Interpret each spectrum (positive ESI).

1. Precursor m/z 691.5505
111.1191 = 4; 135.1184 = 12; 147.1133 = 4; 159.1179 = 11; 161.1338 = 11; 163.1509 = 5; 165.1272 = 8 = C11H17O+; 169.1055 = 5; 173.1331 = 10 = C13H17+; 175.1418 = 5; 181.1243 = 6; 189.1637 = 8 = C14H21+; 195.1585 = 5; 207.1374 = 6 = C13H19O2+; 208.1389 = 7; 215.1807 = 7; 221.0690 = 5; 228.0944 = 5; 232.2125 = 5; 234.1588 = 5; 251.2412 = 4; 253.9112 = 6; 266.2555 = 5; 313.2039 = 6; 319.2404 = 9 = C24H31+; 320.2488 = 6; 337.2560 = 26; 355.2622 = 100 = C24H35O2+; 356.2636 = 41; 357.2662 = 7; 372.7572 = 4; 373.2728 = 31 = C24H37O3+; 374.2760 = 11; 377.8233 = 5; 389.4352 = 6; 622.0274 = 8
Assignment: Best ion formula, uncertain: C42H75O7+. This scan alone may not settle the call. (p = 0.72). RT = 525 s.
Chance of each structure for C42H74O7 [M+H]+: CCCCCCC(O)CCCCCCCCCCC(=O)OC1CCC2(C)C(C1)CC(O)C1C2CC(O)C2(C)C(C(C)CCC(=O)O)CCC12 (in silico): 0.11; not listed: 0.89

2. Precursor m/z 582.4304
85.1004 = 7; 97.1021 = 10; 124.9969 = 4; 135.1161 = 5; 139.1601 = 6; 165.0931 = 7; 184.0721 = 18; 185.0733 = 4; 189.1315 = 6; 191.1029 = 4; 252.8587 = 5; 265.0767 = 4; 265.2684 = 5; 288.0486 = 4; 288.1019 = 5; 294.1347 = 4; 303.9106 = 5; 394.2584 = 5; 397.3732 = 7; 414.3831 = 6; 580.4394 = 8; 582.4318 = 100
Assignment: Low-mass fragments fit 135.1161 C10H15+, 85.1004 C6H13+. No confident formula. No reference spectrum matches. RT = 534 s

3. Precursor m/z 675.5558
108.0902 = 4; 109.1026 = 12; 125.0961 = 4; 133.1005 = 5 = C10H13+; 134.1060 = 4; 135.1155 = 8; 142.9362 = 11; 147.1123 = 4; 161.1309 = 6; 167.1069 = 4; 175.1483 = 4; 178.0599 = 5; 190.1621 = 6; 195.1435 = 4; 201.1606 = 7; 203.1751 = 4; 205.1924 = 4; 209.1512 = 4; 215.1514 = 4; 215.1817 = 8; 247.1740 = 12; 247.2404 = 9; 249.1802 = 4; 261.1851 = 10 = C17H25O2+; 265.2540 = 5; 275.2125 = 6; 312.2929 = 7; 321.2555 = 9; 339.2705 = 7; 340.2747 = 6; 357.2790 = 100 = C24H37O2+; 358.2814 = 23; 447.0836 = 3; 511.2945 = 4; 544.2726 = 3; 656.6041 = 4
Assignment: Best ion formula, uncertain: C42H75O6+. (p = 0.80). RT = 575 s

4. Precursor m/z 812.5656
184.0729 = 2; 308.2915 = 3; 326.3055 = 11 = C20H40NO2+; 327.3094 = 2; 340.3183 = 2; 534.5206 = 4; 535.5361 = 2; 552.5340 = 100 = C35H70NO3+; 553.5396 = 40; 554.5414 = 7
Assignment: Ion C41H83NO12P+, likely [M+H]+ of C41H82NO12P; structure open. (p = 0.85). RT = 508 s

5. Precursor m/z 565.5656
138.0588 = 7; 159.0794 = 7; 172.0836 = 6; 175.0324 = 5; 184.8855 = 5; 191.0005 = 7; 205.9995 = 5; 221.0119 = 5; 250.2498 = 5; 255.0983 = 7; 257.2047 = 8; 262.8947 = 5; 263.0616 = 5; 275.2275 = 6; 281.2970 = 10; 282.2792 = 81 = C18H36NO+; 283.2844 = 23; 287.8233 = 5; 299.3045 = 16 = C18H39N2O+; 309.3351 = 11; 310.2614 = 6; 310.3100 = 100 = C20H40NO+; 311.3109 = 27; 312.3105 = 7; 313.8758 = 7; 327.3349 = 13; 331.0399 = 5; 394.3129 = 8
Assignment: [M+H]+ of C36H72N2O2; probably N-[2-(hexadecanoylamino)ethyl]octadecanamide, CCCCCCCCCCCCCCCCCC(=O)NCCNC(=O)CCCCCCCCCCCCCCC or a near isomer. Likely class: Fatty Acyls. This scan alone may not settle the call. (p = 0.74). RT = 540 s.
Chance of each structure for C36H72N2O2 [M+H]+: N-[2-(hexadecanoylamino)ethyl]octadecanamide, CCCCCCCCCCCCCCCCCC(=O)NCCNC(=O)CCCCCCCCCCCCCCC: 0.74; not listed: 0.26

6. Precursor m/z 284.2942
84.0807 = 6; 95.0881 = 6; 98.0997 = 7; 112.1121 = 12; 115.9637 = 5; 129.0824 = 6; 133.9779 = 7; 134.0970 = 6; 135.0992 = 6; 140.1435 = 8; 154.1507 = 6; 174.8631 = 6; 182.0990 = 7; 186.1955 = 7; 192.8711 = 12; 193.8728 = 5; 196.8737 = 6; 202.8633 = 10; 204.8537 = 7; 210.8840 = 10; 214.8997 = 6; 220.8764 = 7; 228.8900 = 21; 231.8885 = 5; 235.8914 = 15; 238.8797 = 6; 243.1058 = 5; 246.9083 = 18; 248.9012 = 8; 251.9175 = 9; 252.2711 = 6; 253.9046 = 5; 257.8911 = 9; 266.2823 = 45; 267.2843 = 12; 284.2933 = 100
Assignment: Ion formula C18H38NO+; adduct and structure open. RT = 551 s

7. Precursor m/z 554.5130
135.1192 = 3; 252.2668 = 23; 253.2728 = 5; 264.2678 = 100 = C18H34N+; 265.2705 = 17; 282.2786 = 14 = C18H36NO+
Assignment: Best ion formula, uncertain: C34H68NO4+. This ion alone may not settle the call. (p = 0.82). RT = 609 s

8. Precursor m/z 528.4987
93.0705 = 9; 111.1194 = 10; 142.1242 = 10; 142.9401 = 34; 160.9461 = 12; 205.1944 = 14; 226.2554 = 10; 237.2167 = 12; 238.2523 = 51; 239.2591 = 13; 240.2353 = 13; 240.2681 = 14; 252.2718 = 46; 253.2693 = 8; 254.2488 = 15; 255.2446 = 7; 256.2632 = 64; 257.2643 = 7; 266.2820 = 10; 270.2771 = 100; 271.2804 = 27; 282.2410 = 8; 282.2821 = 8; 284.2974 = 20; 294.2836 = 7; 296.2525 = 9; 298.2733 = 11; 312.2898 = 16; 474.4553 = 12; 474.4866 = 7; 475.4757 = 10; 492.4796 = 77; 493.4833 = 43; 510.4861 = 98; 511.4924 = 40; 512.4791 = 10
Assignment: Best ion formula, uncertain: C32H66NO4+. This scan alone may not settle the call. RT = 574 s

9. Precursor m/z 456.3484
81.0721 = 4; 95.0888 = 4; 97.0429 = 4; 107.0909 = 6; 112.0754 = 3; 115.9586 = 3; 119.0897 = 7; 120.0535 = 5; 120.0811 = 100 = C8H10N+; 121.0838 = 21; 121.1633 = 4; 127.0392 = 4; 131.0521 = 6; 133.1072 = 5; 135.1163 = 4 = C10H15+; 137.1119 = 3; 137.1384 = 5; 139.1128 = 4; 149.0592 = 8 = C9H9O2+; 164.0114 = 4; 165.0495 = 4; 166.0864 = 25 = C9H12NO2+; 167.0923 = 4; 174.9953 = 4; 184.0603 = 4; 210.9467 = 4; 223.0766 = 4; 223.1030 = 3; 227.0663 = 3; 242.1486 = 4; 284.8186 = 4; 290.0919 = 3; 364.2242 = 4; 374.1267 = 4; 375.7849 = 4; 392.3318 = 3
Assignment: Ion C29H46NO3+, likely [M+H]+ of C29H45NO3; structure open. This scan alone may not settle the call. (p = 0.75). RT = 518 s

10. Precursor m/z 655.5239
106.0495 = 19 = C3H8NO3+; 112.0772 = 9; 121.1017 = 13 = C9H13+; 123.1137 = 18; 125.0858 = 7; 135.1156 = 38 = C10H15+; 140.0697 = 8 = C7H10NO2+; 145.0600 = 55 = C5H9N2O3+; 146.0676 = 12; 149.1326 = 13 = C11H17+; 153.1599 = 17; 163.0735 = 17; 163.1465 = 7; 181.1560 = 7; 220.9587 = 8; 233.2258 = 24 = C17H29+; 251.2362 = 96 = C17H31O+; 280.2607 = 100; 281.2639 = 13; 282.2424 = 7 = C17H32NO2+; 282.2697 = 10; 284.8113 = 7; 298.2722 = 21; 308.2599 = 85; 309.2592 = 52; 326.2675 = 31 = C19H36NO3+; 327.2070 = 7 = C20H27N2O2+; 330.2690 = 7; 349.2905 = 11; 359.2214 = 12 = C22H31O4+; 377.2885 = 8 = C20H41O6+; 395.2881 = 69 = C22H39N2O4+; 396.2962 = 16 = C19H42NO7+; 413.3047 = 32; 414.3076 = 8; 653.3954 = 9
Assignment: Ion C37H71N2O7+, likely [M+H]+ of C37H70N2O7; structure open. Likely class: Carboxylic acids and derivatives. (p = 0.96). RT = 597 s.
Chance of each structure for C37H70N2O7 [M+H]+: CC(C)CCCCCCCCCCCC(=O)OC(CCCCCCCCCCCC(C)C)CC(=O)NCC(=O)NC(CO)C(=O)O: 0.49; NAGlySer 15:0/17:0, CCCCCCCCCCCCCCC(=O)OC(CCCCCCCC)CCCCCCCC(=O)NCC(=O)NC(CO)C(=O)O: 0.05; not listed: 0.46

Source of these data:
Organism: Mus musculus
Acquired on: impact
Health: healthy
Material: caecum tissue
Method: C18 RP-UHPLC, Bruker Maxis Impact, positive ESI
Extract: methanol-water (1:1)
Dataset: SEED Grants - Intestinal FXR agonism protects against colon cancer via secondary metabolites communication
Keywords: SEED Grants, Mouse, GNPS, Metabolomics
